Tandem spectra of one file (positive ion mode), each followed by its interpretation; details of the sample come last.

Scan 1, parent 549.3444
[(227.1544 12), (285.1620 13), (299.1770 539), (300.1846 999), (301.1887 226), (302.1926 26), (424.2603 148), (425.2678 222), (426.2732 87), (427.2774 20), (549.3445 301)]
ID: Ion C32H45N4O4+, likely [M+H]+ of C32H44N4O4; structure open. Class: Tetrapyrroles and derivatives. This scan alone may not settle the call. Confidence 0.89. Retention time: 4.6 min.
Annotated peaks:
- 549.3445 = C32H45N4O4+ (precursor)
- 425.2678 = C29H33N2O+
- 424.2603 = C25H34N3O3+

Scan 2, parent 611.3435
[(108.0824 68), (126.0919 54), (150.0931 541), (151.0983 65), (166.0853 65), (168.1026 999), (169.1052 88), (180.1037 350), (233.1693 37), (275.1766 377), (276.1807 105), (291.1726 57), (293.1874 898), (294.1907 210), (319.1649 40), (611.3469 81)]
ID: Tentative composition C33H47N4O7+. Class: Tetrapyrroles and derivatives. Confidence 0.85. Retention time: 4.8 min.
Annotated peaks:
- 611.3469 = C33H47N4O7+ (precursor)
- 180.1037 = C10H14NO2+
- 168.1026 = C9H14NO2+
- 150.0931 = C9H12NO+
- 126.0919 = C7H12NO+
- 108.0824 = C7H10N+

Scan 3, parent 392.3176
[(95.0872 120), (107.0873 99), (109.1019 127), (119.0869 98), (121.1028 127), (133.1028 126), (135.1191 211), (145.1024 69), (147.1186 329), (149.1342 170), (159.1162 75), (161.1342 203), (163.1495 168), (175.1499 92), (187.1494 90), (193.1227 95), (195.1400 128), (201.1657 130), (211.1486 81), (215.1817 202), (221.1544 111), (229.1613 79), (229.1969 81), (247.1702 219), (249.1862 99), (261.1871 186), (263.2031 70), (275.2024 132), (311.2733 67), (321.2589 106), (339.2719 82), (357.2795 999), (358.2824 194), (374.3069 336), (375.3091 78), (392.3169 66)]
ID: Ion C24H42NO3+, likely [M+H]+ of C24H41NO3; structure open. Class: Steroids and steroid derivatives. This scan alone may not settle the call. Confidence 0.73. Retention time: 4.8 min.
Annotated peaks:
- 392.3169 = C24H42NO3+ (precursor)
- 374.3069 = C24H40NO2+ loss of H2O
- 357.2795 = C24H37O2+ loss of H2O + NH3
- 339.2719 = C24H35O+ loss of 2 H2O + NH3
- 321.2589 = C24H33+ loss of H9NO3
- 311.2733 = C23H35+ loss of CH7NO3
- 275.2024 = C18H27O2+
- 263.2031 = C17H27O2+
- 261.1871 = C17H25O2+
- 249.1862 = C16H25O2+
- 247.1702 = C16H23O2+
- 229.1969 = C17H25+
- 221.1544 = C14H21O2+
- 215.1817 = C16H23+
- 211.1486 = C16H19+
- 201.1657 = C15H21+
- 195.1400 = C12H19O2+
- 193.1227 = C12H17O2+
- 187.1494 = C14H19+
- 175.1499 = C13H19+
- 163.1495 = C12H19+
- 161.1342 = C12H17+
- 149.1342 = C11H17+
- 147.1186 = C11H15+
- 145.1024 = C11H13+
- 135.1191 = C10H15+
- 133.1028 = C10H13+
- 121.1028 = C9H13+
- 119.0869 = C9H11+
- 109.1019 = C8H13+
- 107.0873 = C8H11+
- 95.0872 = C7H11+
Structure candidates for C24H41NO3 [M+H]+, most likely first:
- 0.11 CC(CCC(=O)O)C1CCC2C3C(O)CC4CC(N)CCC4(C)C3CCC12C
- 0.07 CC(CCC(=O)O)C1CCC2C3CCC4CC(N)CCC4(C)C3CC(O)C12C
- 0.82 something else

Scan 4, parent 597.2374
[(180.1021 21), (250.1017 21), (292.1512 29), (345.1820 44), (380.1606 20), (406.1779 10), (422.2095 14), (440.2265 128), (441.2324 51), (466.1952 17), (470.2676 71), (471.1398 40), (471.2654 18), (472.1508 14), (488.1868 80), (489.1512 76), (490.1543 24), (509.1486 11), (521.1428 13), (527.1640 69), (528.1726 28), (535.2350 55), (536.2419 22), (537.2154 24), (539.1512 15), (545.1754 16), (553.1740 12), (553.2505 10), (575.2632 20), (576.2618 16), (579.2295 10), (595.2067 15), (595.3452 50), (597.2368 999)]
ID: Likely para-Hydroxyatorvastatin, CC(C)c1c(C(=O)Nc2ccc(O)cc2)c(-c2ccccc2)c(-c2ccc(F)cc2)n1CCC(O)CC(O)CC(=O)O (C33H35FN2O6, [M+Na]+). Class: Pyrroles. This ion alone may not settle the call. Confidence 0.78. Retention time: 5.0 min.
Annotated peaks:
- 597.2368 = C33H35FN2NaO6+ (precursor)
- 579.2295 = C33H33FN2NaO5+ loss of H2O
- 553.2505 = C32H35FN2NaO4+ loss of CO2
- 553.1740 = C30H27FN2NaO6+ loss of C3H8
- 536.2419 = C32H35NNaO5+ loss of CFNO
- 527.1640 = C28H25FN2NaO6+ loss of C5H10
- 509.1486 = C28H23FN2NaO5+ loss of C5H12O
- 471.2654 = C30H35N2O3+
- 250.1017 = C15H14FNNa+

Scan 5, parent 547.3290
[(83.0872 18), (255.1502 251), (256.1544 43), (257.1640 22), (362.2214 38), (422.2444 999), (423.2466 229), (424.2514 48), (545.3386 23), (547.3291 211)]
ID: Ion C32H43N4O4+, likely [M+H]+ of C32H42N4O4; structure open. Class: Tetrapyrroles and derivatives. Confidence 0.80. Retention time: 5.2 min.
Annotated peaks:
- 547.3291 = C32H43N4O4+ (precursor)
- 422.2444 = C25H32N3O3+

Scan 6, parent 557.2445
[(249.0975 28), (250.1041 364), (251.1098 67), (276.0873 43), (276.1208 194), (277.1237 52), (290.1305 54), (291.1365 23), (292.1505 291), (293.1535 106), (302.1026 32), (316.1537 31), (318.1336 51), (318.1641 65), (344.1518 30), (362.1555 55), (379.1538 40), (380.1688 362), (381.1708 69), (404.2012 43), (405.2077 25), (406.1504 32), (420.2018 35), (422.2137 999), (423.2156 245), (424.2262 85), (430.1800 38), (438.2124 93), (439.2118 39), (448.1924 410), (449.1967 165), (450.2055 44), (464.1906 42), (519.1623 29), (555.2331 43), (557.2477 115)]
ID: Ion C33H34FN2O5+, likely [M+H]+ of C33H33FN2O5; structure open. Class: Pyrroles. Confidence 0.99. Retention time: 5.3 min.
Annotated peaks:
- 557.2477 = C33H34FN2O5+ (precursor)
- 292.1505 = C20H19FN+
- 276.1208 = C19H15FN+
- 250.1041 = C17H13FN+
Structure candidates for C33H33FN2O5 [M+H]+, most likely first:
- 0.14 P-Hydroxyatorvastatin lactone, CC(C)c1c(C(=O)Nc2ccc(O)cc2)c(-c2ccccc2)c(-c2ccc(F)cc2)n1CCC1CC(O)CC(=O)O1
- 0.09 O-Hydroxyatorvastatin lactone, CC(C)c1c(C(=O)Nc2ccccc2O)c(-c2ccccc2)c(-c2ccc(F)cc2)n1CCC1CC(O)CC(=O)O1
- 0.06 CC(C)c1c(C(=O)Nc2ccc(O)cc2)c(-c2ccccc2)c(-c2ccc(F)cc2)n1CCC(O)CC=CC(=O)O (in silico)
- 0.71 something else

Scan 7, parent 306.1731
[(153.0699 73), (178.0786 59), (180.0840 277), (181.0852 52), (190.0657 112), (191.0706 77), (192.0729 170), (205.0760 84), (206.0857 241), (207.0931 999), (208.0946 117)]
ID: Ion C18H20N5+, likely [M+H]+ of C18H19N5; structure open. Class: Benzene and substituted derivatives. Confidence 0.89. Retention time: 5.4 min.
Annotated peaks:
- 207.0931 = C14H11N2+ loss of C4H9N3
- 205.0760 = C14H9N2+
- 190.0657 = C14H8N+
- 180.0840 = C13H10N+
- 153.0699 = C12H9+

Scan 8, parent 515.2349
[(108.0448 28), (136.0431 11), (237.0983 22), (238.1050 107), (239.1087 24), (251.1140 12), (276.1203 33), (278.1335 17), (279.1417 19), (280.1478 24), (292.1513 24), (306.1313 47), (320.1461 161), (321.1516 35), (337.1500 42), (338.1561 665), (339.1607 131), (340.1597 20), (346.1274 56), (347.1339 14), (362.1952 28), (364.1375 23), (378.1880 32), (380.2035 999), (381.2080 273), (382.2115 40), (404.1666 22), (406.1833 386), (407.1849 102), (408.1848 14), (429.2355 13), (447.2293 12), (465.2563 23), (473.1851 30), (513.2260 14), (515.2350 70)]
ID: Ion C31H32FN2O4+, likely [M+H]+ of C31H31FN2O4; structure open. Confidence 0.84. Retention time: 5.7 min.
Annotated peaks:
- 515.2350 = C31H32FN2O4+ (precursor)
- 346.1274 = C22H17FNO2+
- 238.1050 = C16H13FN+
Structure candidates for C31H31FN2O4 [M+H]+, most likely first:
- 0.16 CC(C)c1c(C(=O)Nc2ccc(O)cc2)c(-c2ccccc2)c(-c2ccc(F)cc2)n1CCCCC(=O)O (in silico)
- 0.84 something else

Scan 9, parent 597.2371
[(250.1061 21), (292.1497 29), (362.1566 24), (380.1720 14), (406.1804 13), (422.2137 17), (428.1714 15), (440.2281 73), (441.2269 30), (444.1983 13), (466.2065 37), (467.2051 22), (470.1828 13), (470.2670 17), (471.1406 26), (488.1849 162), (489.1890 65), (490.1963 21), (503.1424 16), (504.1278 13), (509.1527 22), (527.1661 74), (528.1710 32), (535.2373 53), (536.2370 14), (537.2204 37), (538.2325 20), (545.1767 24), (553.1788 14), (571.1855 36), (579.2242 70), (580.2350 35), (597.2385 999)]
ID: [M+Na]+ of C33H35FN2O6; probably ortho-Hydroxyatorvastatin, CC(C)c1c(C(=O)Nc2ccccc2O)c(-c2ccccc2)c(-c2ccc(F)cc2)n1CCC(O)CC(O)CC(=O)O or a near isomer. This scan alone may not settle the call. Confidence 0.74. Retention time: 5.7 min.
Annotated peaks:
- 597.2385 = C33H35FN2NaO6+ (precursor)
- 553.1788 = C30H27FN2NaO6+ loss of C3H8
- 537.2204 = C31H31FN2NaO4+ loss of C2H4O2
- 527.1661 = C28H25FN2NaO6+ loss of C5H10
- 509.1527 = C28H23FN2NaO5+ loss of C5H12O
Structure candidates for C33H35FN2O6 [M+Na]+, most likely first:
- 0.33 ortho-Hydroxyatorvastatin, CC(C)c1c(C(=O)Nc2ccccc2O)c(-c2ccccc2)c(-c2ccc(F)cc2)n1CCC(O)CC(O)CC(=O)O
- 0.15 para-Hydroxyatorvastatin, CC(C)c1c(C(=O)Nc2ccc(O)cc2)c(-c2ccccc2)c(-c2ccc(F)cc2)n1CCC(O)CC(O)CC(=O)O
- 0.03 CC(C)c1c(C(=O)Nc2cccc(O)c2)c(-c2ccccc2)c(-c2ccc(F)cc2)n1CCC(O)CC(O)CC(=O)O
- 0.49 something else

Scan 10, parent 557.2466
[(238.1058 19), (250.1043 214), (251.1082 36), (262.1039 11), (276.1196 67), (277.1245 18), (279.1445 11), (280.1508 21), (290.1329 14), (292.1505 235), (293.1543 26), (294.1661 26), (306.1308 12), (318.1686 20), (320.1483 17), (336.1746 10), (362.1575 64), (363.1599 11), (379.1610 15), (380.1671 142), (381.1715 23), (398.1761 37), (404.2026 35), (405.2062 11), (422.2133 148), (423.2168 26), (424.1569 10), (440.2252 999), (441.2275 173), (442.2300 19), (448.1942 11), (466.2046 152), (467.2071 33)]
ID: Tentatively CC(C)c1c(C(=O)Nc2ccccc2)c(-c2ccc(F)cc2)c(-c2ccccc2)n1CCC(O)CC(=O)CC(=O)O or a related isomer (C33H33FN2O5, [M+H]+). Class: Pyrroles. Confidence 0.52. Retention time: 5.8 min.
Annotated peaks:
- 292.1505 = C20H19FN+
- 276.1196 = C19H15FN+
- 250.1043 = C17H13FN+

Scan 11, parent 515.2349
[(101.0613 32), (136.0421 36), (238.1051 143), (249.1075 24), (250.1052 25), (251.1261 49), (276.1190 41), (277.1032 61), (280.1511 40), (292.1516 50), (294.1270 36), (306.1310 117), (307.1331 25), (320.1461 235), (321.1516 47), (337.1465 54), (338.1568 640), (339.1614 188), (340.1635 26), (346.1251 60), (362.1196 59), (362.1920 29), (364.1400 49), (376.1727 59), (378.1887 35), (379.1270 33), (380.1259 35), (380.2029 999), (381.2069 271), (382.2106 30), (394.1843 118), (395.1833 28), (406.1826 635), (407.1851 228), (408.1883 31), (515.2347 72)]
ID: Ion C31H32FN2O4+, likely [M+H]+ of C31H31FN2O4; structure open. Confidence 0.83. Retention time: 6.4 min.
Annotated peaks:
- 515.2347 = C31H32FN2O4+ (precursor)
- 362.1196 = C22H17FNO3+
- 346.1251 = C22H17FNO2+
- 337.1465 = C21H21O4+
- 292.1516 = C20H19FN+
- 280.1511 = C19H19FN+
- 276.1190 = C19H15FN+
- 251.1261 = C18H16F+
- 238.1051 = C16H13FN+
Structure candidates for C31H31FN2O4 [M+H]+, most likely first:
- 0.16 CC(C)c1c(C(=O)Nc2ccc(O)cc2)c(-c2ccccc2)c(-c2ccc(F)cc2)n1CCCCC(=O)O (in silico)
- 0.84 something else

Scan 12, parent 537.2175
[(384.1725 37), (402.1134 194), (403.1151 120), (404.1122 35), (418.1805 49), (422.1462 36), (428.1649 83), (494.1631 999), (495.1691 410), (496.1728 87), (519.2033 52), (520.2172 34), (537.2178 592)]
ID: Ion C31H31FN2NaO4+, likely [M+Na]+ of C31H31FN2O4; structure open. This ion alone may not settle the call. Confidence 0.79. Retention time: 6.4 min.

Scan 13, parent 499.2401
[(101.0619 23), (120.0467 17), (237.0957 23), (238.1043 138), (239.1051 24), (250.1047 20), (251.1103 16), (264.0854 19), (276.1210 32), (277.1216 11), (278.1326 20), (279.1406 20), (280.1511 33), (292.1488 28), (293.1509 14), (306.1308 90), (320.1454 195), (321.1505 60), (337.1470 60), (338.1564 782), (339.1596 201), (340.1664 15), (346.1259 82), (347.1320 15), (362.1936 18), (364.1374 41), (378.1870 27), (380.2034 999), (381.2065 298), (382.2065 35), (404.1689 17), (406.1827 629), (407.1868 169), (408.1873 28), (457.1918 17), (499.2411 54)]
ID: Likely CC(C)c1c(C(=O)Nc2ccccc2)c(-c2ccccc2)c(-c2ccc(F)cc2)n1CCCCC(=O)O (C31H31FN2O3, [M+H]+). Class: Pyrroles. Confidence 0.74. Retention time: 6.6 min.
Annotated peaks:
- 499.2411 = C31H32FN2O3+ (precursor)
- 346.1259 = C22H17FNO2+
- 238.1043 = C16H13FN+
Structure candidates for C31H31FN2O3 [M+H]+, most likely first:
- 0.74 CC(C)c1c(C(=O)Nc2ccccc2)c(-c2ccccc2)c(-c2ccc(F)cc2)n1CCCCC(=O)O
- 0.26 something else

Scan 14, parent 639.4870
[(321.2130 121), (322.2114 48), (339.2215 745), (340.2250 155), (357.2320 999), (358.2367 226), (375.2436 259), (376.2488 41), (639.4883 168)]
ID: Formula candidates: C37H67O8+ 0.34. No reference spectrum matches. Retention time: 7.2 min.

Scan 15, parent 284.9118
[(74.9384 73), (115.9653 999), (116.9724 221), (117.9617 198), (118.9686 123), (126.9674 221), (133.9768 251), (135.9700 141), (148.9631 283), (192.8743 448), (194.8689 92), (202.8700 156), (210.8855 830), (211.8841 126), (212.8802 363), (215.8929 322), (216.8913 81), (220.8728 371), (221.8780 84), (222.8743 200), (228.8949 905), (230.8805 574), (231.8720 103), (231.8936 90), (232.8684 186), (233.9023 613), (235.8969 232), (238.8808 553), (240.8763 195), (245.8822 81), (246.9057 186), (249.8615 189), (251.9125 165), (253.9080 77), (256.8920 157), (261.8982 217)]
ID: Likely inorganic or metal-containing ion. Confidence 0.80. Retention time: 10.8 min.

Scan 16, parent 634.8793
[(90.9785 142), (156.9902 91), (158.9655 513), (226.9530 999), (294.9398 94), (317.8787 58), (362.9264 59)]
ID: Likely inorganic or metal-containing ion. Confidence 0.80. Retention time: 11.7 min.

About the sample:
Organism: Homo sapiens
Mass spectrometer: impact
Clinical group: ulcerative colitis
Material: feces
Treatment: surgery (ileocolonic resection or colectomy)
Dataset: SEED Grants - IBD Fecal
Repository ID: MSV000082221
